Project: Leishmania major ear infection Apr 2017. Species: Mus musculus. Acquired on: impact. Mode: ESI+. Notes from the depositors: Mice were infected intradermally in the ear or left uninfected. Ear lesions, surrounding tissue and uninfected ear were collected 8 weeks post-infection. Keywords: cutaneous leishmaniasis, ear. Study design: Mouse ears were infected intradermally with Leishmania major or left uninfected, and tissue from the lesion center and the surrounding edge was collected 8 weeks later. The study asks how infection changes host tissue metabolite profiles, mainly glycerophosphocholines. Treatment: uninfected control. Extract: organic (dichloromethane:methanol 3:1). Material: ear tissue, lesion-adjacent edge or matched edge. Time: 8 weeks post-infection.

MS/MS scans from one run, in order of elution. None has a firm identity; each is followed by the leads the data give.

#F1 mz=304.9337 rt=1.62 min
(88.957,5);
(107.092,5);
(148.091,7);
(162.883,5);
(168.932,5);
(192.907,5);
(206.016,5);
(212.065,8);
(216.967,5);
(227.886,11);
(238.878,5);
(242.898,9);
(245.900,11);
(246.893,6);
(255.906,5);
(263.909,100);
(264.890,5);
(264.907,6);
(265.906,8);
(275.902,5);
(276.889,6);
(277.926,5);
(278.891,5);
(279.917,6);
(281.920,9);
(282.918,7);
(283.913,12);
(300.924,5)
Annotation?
Likely inorganic or metal-containing ion. A better scan would help confirm this.

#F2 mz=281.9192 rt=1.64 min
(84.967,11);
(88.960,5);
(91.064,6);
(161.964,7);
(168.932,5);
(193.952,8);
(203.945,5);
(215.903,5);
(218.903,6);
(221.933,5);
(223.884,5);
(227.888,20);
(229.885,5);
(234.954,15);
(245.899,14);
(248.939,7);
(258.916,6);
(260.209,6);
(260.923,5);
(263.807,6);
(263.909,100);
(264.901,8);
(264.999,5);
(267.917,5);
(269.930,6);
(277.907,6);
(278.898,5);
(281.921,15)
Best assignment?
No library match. No confident formula. Losses from the precursor: H2O to 263.909, 2 H2O to 245.899, 3 H2O to 227.888.

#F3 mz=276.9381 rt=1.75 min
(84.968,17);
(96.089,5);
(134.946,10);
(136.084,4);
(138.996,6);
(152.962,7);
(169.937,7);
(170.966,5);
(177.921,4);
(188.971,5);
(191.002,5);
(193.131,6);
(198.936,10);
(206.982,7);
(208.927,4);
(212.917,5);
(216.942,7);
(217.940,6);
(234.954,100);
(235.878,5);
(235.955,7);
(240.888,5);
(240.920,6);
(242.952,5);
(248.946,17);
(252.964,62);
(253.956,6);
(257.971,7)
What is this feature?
Likely inorganic or metal-containing ion. A better scan would help confirm this.

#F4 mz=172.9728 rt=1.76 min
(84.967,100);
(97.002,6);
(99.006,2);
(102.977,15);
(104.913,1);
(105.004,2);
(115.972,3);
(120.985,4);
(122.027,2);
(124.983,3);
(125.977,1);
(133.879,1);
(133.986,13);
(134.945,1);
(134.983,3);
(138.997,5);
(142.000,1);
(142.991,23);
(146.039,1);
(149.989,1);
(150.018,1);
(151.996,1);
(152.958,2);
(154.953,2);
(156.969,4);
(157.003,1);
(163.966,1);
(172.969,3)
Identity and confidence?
Likely inorganic or metal-containing ion.

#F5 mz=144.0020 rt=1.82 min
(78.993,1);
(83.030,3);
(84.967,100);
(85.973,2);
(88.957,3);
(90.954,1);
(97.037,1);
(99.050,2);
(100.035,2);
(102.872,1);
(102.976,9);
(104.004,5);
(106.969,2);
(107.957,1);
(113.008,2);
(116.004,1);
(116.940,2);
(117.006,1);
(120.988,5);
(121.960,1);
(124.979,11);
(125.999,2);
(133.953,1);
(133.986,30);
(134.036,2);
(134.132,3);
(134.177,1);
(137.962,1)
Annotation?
Likely inorganic or metal-containing ion.

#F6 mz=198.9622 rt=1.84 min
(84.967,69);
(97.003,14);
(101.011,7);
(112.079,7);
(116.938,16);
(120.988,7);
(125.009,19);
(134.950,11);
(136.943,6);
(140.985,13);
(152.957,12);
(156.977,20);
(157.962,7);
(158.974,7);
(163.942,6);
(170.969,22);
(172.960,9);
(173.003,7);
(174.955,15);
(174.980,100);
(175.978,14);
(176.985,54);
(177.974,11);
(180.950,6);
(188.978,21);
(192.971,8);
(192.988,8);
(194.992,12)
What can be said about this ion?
Likely inorganic or metal-containing ion.

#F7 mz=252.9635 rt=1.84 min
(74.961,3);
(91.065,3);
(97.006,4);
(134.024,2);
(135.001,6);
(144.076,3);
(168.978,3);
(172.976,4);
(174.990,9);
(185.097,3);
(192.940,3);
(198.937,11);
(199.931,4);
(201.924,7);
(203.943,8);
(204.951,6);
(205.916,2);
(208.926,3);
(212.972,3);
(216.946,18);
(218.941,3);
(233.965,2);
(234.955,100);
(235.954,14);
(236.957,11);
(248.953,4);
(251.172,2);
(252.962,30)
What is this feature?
Likely inorganic or metal-containing ion.

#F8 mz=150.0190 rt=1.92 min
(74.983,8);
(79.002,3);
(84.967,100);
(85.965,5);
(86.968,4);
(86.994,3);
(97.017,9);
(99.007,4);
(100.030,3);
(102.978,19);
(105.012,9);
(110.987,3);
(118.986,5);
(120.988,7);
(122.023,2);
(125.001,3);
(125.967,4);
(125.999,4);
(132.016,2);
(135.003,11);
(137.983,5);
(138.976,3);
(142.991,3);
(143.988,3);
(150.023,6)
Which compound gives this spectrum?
Likely inorganic or metal-containing ion.

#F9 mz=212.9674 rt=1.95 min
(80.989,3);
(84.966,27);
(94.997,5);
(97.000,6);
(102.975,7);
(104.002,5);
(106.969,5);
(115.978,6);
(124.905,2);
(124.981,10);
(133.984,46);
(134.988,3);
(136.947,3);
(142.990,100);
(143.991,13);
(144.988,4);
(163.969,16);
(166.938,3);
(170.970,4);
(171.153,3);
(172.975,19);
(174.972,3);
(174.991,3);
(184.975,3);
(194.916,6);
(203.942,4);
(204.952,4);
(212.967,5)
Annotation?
Likely inorganic or metal-containing ion.

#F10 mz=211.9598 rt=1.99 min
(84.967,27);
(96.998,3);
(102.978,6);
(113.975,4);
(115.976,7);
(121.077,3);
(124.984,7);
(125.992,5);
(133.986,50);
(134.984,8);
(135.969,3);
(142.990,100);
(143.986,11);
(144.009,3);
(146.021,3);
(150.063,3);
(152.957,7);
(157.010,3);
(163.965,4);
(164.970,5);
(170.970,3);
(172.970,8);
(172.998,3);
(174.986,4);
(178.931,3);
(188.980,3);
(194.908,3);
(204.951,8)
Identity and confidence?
Likely inorganic or metal-containing ion.

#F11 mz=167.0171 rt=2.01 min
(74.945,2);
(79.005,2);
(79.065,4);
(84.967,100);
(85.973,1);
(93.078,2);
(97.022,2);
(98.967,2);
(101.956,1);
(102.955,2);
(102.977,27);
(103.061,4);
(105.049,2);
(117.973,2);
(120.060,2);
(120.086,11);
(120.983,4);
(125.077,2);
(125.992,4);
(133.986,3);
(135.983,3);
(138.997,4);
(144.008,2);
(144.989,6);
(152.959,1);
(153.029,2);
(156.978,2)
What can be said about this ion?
Likely inorganic or metal-containing ion.

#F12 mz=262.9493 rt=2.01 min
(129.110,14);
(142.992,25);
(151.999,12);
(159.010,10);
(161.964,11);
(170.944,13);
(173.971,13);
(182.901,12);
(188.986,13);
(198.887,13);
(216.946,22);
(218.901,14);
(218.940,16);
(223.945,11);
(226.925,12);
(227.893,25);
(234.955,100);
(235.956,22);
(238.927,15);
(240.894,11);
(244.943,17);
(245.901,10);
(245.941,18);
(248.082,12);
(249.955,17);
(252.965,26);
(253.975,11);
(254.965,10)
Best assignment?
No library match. No confident formula. Losses from the precursor: CO to 234.955, CH2O2 to 216.946.

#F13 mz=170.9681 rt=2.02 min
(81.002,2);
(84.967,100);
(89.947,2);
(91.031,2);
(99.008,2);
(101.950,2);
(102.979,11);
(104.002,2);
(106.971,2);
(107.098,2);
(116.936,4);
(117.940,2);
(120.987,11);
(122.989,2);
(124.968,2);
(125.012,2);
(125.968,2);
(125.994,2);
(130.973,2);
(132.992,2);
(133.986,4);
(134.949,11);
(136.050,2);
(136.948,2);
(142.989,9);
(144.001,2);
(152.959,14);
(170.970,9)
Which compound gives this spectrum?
Likely inorganic or metal-containing ion.

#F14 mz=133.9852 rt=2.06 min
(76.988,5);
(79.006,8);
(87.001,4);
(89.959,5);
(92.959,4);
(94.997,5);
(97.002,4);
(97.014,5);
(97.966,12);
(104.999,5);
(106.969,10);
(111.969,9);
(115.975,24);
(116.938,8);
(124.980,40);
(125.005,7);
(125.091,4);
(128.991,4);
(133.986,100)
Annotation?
Likely inorganic or metal-containing ion. A better scan would help confirm this.

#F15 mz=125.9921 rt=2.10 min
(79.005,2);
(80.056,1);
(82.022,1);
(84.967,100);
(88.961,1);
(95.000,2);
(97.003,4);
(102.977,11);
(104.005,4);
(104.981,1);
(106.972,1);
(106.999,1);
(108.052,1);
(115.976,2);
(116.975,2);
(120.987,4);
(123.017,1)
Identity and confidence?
Likely inorganic or metal-containing ion.

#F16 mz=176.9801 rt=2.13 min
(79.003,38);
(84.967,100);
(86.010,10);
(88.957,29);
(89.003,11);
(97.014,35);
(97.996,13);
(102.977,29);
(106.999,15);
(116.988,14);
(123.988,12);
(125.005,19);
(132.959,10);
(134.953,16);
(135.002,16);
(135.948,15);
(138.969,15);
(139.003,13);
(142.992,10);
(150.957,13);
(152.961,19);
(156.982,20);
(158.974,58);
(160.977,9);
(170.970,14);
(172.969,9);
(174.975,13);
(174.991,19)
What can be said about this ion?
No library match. No confident formula. Losses from the precursor: HPO3 to 97.014, H3PO4 to 79.003.

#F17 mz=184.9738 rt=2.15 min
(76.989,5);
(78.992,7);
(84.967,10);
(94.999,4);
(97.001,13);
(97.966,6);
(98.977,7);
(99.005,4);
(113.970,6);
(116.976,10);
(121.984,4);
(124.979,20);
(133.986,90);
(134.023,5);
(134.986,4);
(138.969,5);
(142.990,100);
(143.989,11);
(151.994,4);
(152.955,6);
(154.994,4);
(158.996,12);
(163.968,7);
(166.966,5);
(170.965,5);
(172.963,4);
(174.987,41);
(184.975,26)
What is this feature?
Likely inorganic or metal-containing ion.

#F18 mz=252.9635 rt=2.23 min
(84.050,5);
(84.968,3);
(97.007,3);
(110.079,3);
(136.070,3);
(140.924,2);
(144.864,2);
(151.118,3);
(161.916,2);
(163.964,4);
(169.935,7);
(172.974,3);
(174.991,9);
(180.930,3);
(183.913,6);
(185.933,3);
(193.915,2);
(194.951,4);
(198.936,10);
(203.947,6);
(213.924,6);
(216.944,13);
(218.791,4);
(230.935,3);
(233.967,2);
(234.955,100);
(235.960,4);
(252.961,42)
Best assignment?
Likely inorganic or metal-containing ion.

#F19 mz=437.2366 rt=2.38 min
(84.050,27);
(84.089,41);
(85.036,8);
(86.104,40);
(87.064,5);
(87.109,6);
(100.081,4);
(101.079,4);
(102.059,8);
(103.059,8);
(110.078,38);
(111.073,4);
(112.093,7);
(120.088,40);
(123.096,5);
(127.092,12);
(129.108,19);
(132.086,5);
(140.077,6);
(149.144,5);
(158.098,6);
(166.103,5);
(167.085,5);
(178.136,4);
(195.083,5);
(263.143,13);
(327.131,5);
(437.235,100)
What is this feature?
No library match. No confident formula.
